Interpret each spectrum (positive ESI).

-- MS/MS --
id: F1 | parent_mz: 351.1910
[135.0669] 13
[157.0720] 5
[162.0300] 5
[172.1034] 5
[174.0918] 8 C11H12NO+
[192.1032] 100 C11H14NO2+
[193.1046] 14
[217.1496] 5
[235.9866] 6
[272.0048] 5
[293.0103] 7
[314.9991] 6
[334.1964] 6
[351.1933] 53 C18H27N2O5+ (precursor)
Likely formula C18H26N2O5 ([M+H]+, ion C18H27N2O5+). A better scan would help confirm this. Estimated probability 0.75. Observed at 135 s.

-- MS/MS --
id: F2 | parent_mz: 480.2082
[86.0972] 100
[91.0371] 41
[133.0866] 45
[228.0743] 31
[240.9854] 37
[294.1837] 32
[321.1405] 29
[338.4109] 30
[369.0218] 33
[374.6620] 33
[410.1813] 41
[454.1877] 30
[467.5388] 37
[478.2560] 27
By mass alone: 133.0866 C6H13O3+, 86.0972 C5H12N+. Commonly read as 133.0866 (polyethylene glycol unit), 86.0972 (leucine or isoleucine immonium), though other structures fit. Formula: undetermined. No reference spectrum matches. Observed at 153 s.

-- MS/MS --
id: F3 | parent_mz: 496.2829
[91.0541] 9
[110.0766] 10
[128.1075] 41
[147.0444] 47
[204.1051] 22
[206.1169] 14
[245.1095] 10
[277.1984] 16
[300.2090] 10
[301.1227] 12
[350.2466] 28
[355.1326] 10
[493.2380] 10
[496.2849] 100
By mass alone: 91.0541 C7H7+. Commonly read as 91.0541 (benzyl or tropylium), though other structures fit. Formula: undetermined. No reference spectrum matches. Observed at 166 s.

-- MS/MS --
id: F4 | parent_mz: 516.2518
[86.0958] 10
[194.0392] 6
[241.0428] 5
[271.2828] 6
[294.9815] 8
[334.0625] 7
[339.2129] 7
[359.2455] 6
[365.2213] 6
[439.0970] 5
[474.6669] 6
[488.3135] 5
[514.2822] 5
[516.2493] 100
Tentative composition C28H35N3NaO5+. Another ion of the same compound would help confirm this. Observed at 174 s.

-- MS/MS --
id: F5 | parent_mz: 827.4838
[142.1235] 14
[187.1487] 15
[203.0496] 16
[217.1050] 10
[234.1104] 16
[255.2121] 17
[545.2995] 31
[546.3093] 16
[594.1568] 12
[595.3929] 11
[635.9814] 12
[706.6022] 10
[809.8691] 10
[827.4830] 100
By mass alone: 142.1235 C8H16NO+. Formula: undetermined. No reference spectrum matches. Observed at 176 s.

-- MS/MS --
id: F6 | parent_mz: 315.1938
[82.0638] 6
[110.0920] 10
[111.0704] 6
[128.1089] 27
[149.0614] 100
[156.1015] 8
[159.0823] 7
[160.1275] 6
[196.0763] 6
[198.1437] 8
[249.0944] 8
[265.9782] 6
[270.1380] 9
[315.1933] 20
Composition C20H27O3+; not identified further. A better scan would help confirm this. Much of the strong signal is not assigned to this ion. Observed at 180 s.

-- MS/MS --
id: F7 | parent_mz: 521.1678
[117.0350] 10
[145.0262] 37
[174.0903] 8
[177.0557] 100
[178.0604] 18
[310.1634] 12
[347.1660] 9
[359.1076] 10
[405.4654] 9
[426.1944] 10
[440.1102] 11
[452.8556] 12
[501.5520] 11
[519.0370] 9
Tentative composition C25H29O12+. A better scan would help confirm this. Observed at 185 s.

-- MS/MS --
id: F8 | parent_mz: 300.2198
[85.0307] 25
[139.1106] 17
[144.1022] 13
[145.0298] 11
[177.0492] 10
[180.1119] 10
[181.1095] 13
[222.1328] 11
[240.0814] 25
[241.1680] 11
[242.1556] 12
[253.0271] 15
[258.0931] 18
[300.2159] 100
Tentative composition C16H30NO4+. A better scan would help confirm this. Observed at 208 s.

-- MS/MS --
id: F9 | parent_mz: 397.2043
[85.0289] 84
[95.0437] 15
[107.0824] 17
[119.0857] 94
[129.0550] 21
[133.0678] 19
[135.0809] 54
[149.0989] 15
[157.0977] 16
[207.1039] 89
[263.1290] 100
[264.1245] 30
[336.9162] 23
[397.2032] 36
Tentative composition C24H29O5+. A better scan would help confirm this. Much of the strong signal is not assigned to this ion. Observed at 371 s.

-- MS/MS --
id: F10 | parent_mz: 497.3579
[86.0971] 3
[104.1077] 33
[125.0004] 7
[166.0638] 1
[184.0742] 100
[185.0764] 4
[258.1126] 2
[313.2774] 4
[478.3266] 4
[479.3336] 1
By mass alone: 104.1077 C5H14NO+. Commonly read as 104.1077 (choline), though other structures fit. Formula candidates: C27H49N2O6+, score 0.21. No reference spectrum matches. Observed at 372 s.

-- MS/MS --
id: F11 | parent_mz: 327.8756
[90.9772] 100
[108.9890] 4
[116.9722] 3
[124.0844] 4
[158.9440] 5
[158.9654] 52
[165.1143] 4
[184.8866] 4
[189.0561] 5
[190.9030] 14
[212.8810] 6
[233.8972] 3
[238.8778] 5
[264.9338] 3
Likely inorganic or metal-containing ion. Estimated probability 0.80. Observed at 558 s.

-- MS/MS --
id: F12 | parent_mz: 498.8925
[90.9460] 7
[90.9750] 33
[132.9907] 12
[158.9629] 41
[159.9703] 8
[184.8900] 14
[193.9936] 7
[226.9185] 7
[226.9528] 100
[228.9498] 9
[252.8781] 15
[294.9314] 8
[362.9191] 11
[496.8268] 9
Likely inorganic or metal-containing ion. A better scan would help confirm this. Estimated probability 0.57. Observed at 582 s.

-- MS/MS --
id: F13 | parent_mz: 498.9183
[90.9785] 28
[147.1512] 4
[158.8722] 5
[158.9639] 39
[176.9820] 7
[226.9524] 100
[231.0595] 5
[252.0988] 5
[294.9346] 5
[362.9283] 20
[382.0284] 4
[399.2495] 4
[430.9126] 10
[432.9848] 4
Likely inorganic or metal-containing ion. Estimated probability 0.80. Observed at 631 s.

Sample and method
Sample origin: Homo sapiens
Mass spectrometer: impact
Method: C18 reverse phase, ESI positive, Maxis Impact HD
Clinical group: healthy
Material: feces
Extract: ethanol-water (9:1)
Time: day 0
Title: Malawi Legume Study
MassIVE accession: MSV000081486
